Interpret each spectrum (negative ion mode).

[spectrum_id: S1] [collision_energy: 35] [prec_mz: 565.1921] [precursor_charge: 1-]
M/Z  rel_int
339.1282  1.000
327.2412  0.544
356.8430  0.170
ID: Tentative composition C27H33O13-. Confidence 0.65. It comes off at 42.7 min.
Peak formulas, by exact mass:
- 339.1282 C13H23O10-

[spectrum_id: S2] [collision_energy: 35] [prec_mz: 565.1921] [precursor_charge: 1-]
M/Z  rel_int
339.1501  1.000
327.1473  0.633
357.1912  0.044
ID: Tentative composition C27H33O13-. A better scan would help confirm this. It comes off at 42.8 min.

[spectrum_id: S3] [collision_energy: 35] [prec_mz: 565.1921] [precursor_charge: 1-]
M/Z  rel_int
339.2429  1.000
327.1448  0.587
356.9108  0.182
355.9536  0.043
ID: Tentative composition C27H33O13-. A better scan would help confirm this. Some main peaks are unassigned, so the spectrum may be mixed. It comes off at 42.7 min.

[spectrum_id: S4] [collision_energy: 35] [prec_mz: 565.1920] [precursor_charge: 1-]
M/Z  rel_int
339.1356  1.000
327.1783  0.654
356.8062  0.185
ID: Tentative composition C27H33O13-. A better scan would help confirm this. Some main peaks are unassigned, so the spectrum may be mixed. It comes off at 42.7 min.

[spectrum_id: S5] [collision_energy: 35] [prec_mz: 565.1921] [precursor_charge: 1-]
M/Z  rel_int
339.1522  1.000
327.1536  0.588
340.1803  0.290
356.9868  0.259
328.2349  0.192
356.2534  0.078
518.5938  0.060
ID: Tentative composition C27H33O13-. A better scan would help confirm this. It comes off at 42.8 min.

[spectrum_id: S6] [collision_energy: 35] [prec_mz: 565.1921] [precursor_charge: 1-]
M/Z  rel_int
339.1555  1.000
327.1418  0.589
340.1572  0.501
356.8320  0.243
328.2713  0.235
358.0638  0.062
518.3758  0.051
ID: Tentative composition C27H33O13-. A better scan would help confirm this. Some main peaks are unassigned, so the spectrum may be mixed. It comes off at 42.8 min.

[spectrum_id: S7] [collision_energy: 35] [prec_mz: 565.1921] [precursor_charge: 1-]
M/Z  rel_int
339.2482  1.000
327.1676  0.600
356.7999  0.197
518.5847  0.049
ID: Tentative composition C27H33O13-. A better scan would help confirm this. Some main peaks are unassigned, so the spectrum may be mixed. It comes off at 42.8 min.

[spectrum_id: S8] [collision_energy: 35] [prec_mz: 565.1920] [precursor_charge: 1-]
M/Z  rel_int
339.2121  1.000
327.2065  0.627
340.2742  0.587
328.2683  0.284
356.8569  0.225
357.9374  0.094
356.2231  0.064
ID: Tentative composition C27H33O13-. A better scan would help confirm this. Some main peaks are unassigned, so the spectrum may be mixed. It comes off at 42.8 min.

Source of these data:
Listed for the study as a whole: Petroselinum crispum, blank sample
Instrument: LTQ-FT (Thermo Fisher Scientific)
Sample metadata: organism: Petroselinum crispum; tissue: root; cultivar: Paramount
Title: LC-MS analysis of parsley
